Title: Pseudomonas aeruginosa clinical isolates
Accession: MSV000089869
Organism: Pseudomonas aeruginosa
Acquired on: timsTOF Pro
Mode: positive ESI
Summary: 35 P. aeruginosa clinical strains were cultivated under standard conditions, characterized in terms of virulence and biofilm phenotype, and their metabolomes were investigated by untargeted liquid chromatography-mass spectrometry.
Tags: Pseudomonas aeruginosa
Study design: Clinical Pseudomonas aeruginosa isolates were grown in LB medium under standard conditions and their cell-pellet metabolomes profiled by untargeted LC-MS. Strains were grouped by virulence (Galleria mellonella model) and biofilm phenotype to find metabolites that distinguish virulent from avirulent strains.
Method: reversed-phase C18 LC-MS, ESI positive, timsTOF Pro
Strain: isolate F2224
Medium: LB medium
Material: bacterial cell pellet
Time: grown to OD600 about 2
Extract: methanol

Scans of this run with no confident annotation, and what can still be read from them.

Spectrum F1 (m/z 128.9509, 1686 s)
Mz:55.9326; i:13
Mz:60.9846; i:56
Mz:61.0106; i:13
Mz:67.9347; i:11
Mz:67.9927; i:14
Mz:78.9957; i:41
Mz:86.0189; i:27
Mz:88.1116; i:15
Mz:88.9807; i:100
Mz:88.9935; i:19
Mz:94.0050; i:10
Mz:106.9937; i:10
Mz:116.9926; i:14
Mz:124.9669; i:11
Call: Reads as inorganic or metal-containing ion. Estimated probability 0.80.

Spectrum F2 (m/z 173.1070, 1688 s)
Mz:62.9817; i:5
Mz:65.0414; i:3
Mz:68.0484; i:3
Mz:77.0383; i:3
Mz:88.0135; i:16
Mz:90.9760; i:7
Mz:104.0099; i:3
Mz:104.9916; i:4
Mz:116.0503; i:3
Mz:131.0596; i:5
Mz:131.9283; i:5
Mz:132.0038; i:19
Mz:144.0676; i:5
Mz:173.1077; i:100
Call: Ion formula probably C11H13N2+.

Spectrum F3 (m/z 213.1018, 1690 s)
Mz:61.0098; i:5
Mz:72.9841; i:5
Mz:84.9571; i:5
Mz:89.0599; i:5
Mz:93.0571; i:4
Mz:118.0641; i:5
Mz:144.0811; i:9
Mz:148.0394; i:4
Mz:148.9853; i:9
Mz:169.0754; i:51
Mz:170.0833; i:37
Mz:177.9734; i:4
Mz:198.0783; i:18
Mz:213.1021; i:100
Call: Tentatively Harmine, COc1ccc2c(c1)[nH]c1c(C)nccc12 or a related isomer (C13H12N2O, [M+H]+). A better scan would help confirm this. Estimated probability 0.55.
Peak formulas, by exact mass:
m/z 213.1021 C13H13N2O+ (precursor)
m/z 198.0783 C12H10N2O+•
m/z 170.0833 C11H10N2+•
m/z 169.0754 C11H9N2+ (C2H4O lost)
m/z 144.0811 C10H10N+ (C3H3NO lost)
Candidates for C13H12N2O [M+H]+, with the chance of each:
Harmine, COc1ccc2c(c1)[nH]c1c(C)nccc12: 35%
6-Methoxyharman, COc1ccc2[nH]c3c(C)nccc3c2c1: 9%
7-methoxy-1-methyl-2H-pyrido[3,4-b]indole, COc1ccc2c3cc[nH]c(C)c-3nc2c1: 4%
something else: 52%

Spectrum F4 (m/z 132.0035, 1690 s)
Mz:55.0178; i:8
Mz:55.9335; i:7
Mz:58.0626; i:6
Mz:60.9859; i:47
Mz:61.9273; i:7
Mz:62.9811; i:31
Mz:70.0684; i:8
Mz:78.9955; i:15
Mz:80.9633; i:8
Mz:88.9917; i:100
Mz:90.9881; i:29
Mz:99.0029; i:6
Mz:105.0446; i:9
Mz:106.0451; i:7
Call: Small ions: 55.0178 C3H3O+.

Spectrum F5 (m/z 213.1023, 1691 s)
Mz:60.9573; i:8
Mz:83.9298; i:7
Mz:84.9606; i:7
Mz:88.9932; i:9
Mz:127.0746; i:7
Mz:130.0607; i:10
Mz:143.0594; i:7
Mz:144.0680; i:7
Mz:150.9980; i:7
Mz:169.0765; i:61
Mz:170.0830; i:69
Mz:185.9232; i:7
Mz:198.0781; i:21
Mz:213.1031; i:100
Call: Ion formula C13H13N2O+; adduct and structure open. A better scan would help confirm this.

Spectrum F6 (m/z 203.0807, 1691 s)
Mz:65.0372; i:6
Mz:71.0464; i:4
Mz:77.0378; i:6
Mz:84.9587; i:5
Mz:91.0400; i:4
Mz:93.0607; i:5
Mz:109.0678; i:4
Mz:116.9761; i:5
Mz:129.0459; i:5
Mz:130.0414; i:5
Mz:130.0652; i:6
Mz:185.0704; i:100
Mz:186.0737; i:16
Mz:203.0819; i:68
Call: Likely Vasicinone, O=c1c2ccccc2nc2n1CCC2O (C11H10N2O2, [M+H]+). Class: Diazanaphthalenes. A better scan would help confirm this. Estimated probability 0.82.
Peak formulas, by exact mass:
m/z 203.0819 C11H11N2O2+ (precursor)
m/z 185.0704 C11H9N2O+ (H2O lost)
m/z 130.0652 C9H8N+ (C2H3NO2 lost)
m/z 129.0459 C8H5N2+ (C3H6O2 lost)
m/z 77.0378 C6H5+ phenyl
Candidates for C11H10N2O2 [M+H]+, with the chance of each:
Vasicinone, O=c1c2ccccc2nc2n1CCC2O: 82%
something else: 18%

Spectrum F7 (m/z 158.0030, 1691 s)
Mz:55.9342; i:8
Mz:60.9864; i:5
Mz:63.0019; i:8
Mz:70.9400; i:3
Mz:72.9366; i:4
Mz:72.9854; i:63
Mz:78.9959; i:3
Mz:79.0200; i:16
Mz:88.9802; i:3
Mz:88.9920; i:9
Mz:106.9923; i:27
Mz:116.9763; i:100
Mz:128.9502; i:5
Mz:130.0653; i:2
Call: Reads as inorganic or metal-containing ion. Estimated probability 0.80.

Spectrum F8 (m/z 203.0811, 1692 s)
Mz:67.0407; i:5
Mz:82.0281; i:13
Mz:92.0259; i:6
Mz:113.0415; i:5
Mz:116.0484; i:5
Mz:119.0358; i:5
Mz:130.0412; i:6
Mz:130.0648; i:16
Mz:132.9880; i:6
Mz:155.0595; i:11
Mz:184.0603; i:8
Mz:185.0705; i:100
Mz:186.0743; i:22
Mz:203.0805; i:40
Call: [M+H]+ of C11H10N2O2; best candidate, uncertain: Vasicinone, O=c1c2ccccc2nc2n1CCC2O. Class: Diazanaphthalenes. Estimated probability 0.58.
Peak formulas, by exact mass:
m/z 203.0805 C11H11N2O2+ (precursor)
m/z 185.0705 C11H9N2O+ (H2O lost)
m/z 130.0648 C9H8N+ (C2H3NO2 lost)
m/z 82.0281 C4H4NO+ (C7H7NO lost)
Candidates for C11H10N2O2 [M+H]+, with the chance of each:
Vasicinone, O=c1c2ccccc2nc2n1CCC2O: 58%
something else: 42%

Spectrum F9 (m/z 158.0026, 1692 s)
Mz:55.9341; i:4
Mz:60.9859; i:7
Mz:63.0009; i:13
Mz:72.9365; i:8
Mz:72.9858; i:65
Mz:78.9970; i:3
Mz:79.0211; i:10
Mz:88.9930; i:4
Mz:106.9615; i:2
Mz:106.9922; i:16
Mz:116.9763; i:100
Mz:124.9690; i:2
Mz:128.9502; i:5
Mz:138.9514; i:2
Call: Reads as inorganic or metal-containing ion. Estimated probability 0.80.

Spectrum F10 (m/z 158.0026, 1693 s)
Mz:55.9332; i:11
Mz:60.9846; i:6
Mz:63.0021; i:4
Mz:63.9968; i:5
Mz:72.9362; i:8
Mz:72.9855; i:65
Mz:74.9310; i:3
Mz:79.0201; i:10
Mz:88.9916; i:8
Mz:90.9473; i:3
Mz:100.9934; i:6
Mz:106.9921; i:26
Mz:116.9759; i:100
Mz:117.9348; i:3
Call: Reads as inorganic or metal-containing ion. Estimated probability 0.80.

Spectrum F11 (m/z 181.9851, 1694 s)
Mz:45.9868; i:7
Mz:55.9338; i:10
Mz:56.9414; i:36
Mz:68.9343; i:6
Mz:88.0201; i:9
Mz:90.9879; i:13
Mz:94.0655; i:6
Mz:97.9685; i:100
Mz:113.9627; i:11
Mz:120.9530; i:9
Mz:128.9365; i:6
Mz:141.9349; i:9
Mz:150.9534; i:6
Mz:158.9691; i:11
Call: Reads as inorganic or metal-containing ion. Estimated probability 0.80.

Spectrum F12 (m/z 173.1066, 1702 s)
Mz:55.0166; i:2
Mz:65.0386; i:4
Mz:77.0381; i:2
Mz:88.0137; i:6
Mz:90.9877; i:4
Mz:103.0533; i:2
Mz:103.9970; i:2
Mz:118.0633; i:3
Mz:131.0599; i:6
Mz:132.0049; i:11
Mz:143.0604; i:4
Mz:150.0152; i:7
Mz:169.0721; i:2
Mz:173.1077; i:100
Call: Ion formula probably C11H13N2+. A better scan would help confirm this.

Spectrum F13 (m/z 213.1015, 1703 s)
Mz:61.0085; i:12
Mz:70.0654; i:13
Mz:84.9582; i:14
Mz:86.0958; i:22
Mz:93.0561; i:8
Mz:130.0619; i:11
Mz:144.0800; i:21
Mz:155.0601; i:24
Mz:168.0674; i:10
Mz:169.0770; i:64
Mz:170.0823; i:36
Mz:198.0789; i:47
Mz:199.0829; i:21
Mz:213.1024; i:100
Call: Ion formula C13H13N2O+; adduct and structure open. A better scan would help confirm this.

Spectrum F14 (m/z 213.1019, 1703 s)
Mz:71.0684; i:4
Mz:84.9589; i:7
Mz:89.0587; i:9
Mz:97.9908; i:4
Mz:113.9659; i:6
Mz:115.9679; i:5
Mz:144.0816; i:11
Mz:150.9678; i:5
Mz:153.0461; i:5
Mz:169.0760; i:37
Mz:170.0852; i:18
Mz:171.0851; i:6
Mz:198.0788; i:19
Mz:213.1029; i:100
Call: C13H13N2O+; most likely C13H12N2O as [M+H]+. No structure assigned.

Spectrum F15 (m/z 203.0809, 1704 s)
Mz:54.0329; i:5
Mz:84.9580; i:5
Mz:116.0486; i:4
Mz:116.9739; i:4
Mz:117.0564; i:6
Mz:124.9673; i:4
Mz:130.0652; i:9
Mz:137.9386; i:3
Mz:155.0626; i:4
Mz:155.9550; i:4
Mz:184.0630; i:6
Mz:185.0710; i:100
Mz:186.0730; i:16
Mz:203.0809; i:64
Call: Likely Vasicinone, O=c1c2ccccc2nc2n1CCC2O (C11H10N2O2, [M+H]+). A better scan would help confirm this. Estimated probability 0.83.
Peak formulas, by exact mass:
m/z 203.0809 C11H11N2O2+ (precursor)
m/z 185.0710 C11H9N2O+ (H2O lost)
m/z 130.0652 C9H8N+ (C2H3NO2 lost)
Candidates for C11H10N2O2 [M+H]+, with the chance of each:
Vasicinone, O=c1c2ccccc2nc2n1CCC2O: 83%
something else: 17%

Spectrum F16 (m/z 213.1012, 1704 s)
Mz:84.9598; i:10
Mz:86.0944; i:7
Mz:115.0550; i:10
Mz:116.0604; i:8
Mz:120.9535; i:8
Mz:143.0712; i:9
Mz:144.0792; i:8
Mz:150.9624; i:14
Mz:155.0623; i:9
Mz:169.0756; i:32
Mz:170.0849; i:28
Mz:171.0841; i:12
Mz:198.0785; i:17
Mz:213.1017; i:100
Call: Ion formula C13H13N2O+; adduct and structure open. A better scan would help confirm this.

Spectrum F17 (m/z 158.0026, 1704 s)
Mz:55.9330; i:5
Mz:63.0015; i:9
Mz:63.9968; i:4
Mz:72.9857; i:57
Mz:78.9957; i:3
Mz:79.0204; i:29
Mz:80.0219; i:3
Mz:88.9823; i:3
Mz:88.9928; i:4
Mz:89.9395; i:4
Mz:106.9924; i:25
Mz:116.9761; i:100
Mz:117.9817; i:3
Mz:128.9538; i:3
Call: Reads as inorganic or metal-containing ion. Estimated probability 0.80.

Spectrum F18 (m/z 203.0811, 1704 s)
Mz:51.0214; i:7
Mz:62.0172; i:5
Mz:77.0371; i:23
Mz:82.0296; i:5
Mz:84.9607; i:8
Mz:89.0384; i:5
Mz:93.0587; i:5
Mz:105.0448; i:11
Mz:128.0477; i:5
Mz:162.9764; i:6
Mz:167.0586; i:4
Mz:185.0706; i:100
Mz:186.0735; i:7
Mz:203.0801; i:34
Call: Likely Vasicinone, O=c1c2ccccc2nc2n1CCC2O (C11H10N2O2, [M+H]+). Class: Diazanaphthalenes. A better scan would help confirm this. Estimated probability 0.83.
Peak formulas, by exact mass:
m/z 203.0801 C11H11N2O2+ (precursor)
m/z 185.0706 C11H9N2O+ (H2O lost)
m/z 105.0448 C6H5N2+ (C5H6O2 lost)
m/z 89.0384 C7H5+ (C4H6N2O2 lost)
m/z 82.0296 C4H4NO+ (C7H7NO lost)
Candidates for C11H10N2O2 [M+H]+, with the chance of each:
Vasicinone, O=c1c2ccccc2nc2n1CCC2O: 83%
something else: 17%

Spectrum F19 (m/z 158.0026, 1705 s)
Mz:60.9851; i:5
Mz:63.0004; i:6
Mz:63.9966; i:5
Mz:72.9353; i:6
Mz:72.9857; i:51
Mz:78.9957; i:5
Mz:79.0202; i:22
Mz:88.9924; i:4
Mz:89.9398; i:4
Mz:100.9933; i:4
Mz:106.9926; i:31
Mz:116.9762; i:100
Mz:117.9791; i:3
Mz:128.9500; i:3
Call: Reads as inorganic or metal-containing ion. Estimated probability 0.80.

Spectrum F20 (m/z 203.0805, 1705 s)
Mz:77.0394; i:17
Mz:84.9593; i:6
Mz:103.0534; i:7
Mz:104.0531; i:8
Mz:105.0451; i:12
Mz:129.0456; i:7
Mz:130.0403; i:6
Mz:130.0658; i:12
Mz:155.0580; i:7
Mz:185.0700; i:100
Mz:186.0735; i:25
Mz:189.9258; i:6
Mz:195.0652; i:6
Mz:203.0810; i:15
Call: Ion formula C11H11N2O2+; adduct and structure open. A better scan would help confirm this.

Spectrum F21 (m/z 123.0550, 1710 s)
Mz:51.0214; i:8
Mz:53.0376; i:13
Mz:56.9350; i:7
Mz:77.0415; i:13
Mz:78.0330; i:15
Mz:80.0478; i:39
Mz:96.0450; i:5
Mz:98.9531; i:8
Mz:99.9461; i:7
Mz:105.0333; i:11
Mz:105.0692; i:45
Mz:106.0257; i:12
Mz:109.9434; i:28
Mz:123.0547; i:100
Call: Ion formula C6H7N2O+; adduct and structure open. A better scan would help confirm this.

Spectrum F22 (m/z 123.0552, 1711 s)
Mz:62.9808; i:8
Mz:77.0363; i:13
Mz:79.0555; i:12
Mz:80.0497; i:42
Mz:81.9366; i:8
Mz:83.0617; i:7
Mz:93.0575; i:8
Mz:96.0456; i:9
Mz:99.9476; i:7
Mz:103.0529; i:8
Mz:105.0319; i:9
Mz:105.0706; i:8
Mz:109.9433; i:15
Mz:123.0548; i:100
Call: C6H7N2O+; most likely C6H6N2O as [M+H]+. No structure assigned.

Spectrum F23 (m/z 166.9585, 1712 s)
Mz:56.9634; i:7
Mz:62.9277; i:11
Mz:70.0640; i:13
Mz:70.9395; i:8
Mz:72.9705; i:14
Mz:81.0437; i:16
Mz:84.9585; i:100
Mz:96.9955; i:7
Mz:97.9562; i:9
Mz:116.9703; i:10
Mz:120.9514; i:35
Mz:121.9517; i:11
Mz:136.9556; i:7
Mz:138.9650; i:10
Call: Reads as inorganic or metal-containing ion. Estimated probability 0.65.

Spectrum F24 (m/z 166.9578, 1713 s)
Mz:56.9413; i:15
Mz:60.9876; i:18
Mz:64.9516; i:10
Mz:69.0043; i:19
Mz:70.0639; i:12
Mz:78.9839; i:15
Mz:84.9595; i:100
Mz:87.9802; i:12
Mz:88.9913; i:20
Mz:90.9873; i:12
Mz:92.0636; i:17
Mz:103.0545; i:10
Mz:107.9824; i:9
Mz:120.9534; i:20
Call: Reads as inorganic or metal-containing ion. Estimated probability 0.65.

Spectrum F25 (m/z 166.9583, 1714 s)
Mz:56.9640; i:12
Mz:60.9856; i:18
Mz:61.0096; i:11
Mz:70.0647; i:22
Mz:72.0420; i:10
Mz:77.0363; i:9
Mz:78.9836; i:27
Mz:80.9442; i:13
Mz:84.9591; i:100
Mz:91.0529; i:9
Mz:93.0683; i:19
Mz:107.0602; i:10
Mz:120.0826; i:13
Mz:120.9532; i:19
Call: Reads as inorganic or metal-containing ion. A better scan would help confirm this. Estimated probability 0.72.

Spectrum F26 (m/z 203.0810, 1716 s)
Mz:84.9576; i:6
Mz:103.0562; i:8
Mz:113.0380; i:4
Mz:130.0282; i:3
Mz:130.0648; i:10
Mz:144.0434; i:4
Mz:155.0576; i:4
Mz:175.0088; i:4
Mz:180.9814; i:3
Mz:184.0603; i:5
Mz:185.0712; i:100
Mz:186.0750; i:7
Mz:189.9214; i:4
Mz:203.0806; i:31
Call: Likely Vasicinone, O=c1c2ccccc2nc2n1CCC2O (C11H10N2O2, [M+H]+). Class: Diazanaphthalenes. A better scan would help confirm this. Estimated probability 0.83.
Peak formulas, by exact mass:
m/z 203.0806 C11H11N2O2+ (precursor)
m/z 185.0712 C11H9N2O+ (H2O lost)
m/z 130.0648 C9H8N+ (C2H3NO2 lost)
Candidates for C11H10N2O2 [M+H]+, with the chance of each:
Vasicinone, O=c1c2ccccc2nc2n1CCC2O: 83%
something else: 17%

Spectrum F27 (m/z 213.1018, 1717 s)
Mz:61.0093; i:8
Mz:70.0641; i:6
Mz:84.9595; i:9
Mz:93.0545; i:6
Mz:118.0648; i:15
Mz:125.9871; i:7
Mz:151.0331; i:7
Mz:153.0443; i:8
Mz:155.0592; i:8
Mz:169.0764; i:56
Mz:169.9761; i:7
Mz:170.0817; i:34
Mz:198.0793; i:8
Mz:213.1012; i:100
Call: Tentatively Harmine, COc1ccc2c(c1)[nH]c1c(C)nccc12 or a related isomer (C13H12N2O, [M+H]+).

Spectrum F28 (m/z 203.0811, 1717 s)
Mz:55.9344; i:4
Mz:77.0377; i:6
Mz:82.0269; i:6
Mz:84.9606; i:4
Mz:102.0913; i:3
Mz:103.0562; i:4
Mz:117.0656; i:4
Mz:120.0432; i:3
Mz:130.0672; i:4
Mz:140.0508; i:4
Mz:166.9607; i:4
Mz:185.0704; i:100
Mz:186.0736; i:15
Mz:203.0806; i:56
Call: Likely Vasicinone, O=c1c2ccccc2nc2n1CCC2O (C11H10N2O2, [M+H]+). Class: Diazanaphthalenes. A better scan would help confirm this. Estimated probability 0.83.
Peak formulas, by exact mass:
m/z 203.0806 C11H11N2O2+ (precursor)
m/z 185.0704 C11H9N2O+ (H2O lost)
m/z 77.0377 C6H5+ phenyl
Candidates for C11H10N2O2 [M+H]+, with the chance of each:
Vasicinone, O=c1c2ccccc2nc2n1CCC2O: 83%
something else: 17%

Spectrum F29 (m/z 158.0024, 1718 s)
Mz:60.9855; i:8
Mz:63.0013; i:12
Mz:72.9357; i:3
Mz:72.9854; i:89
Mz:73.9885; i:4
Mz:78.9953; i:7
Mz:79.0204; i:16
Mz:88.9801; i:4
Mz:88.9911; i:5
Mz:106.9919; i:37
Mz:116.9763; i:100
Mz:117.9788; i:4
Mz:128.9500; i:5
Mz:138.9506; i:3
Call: Reads as inorganic or metal-containing ion. Estimated probability 0.80.
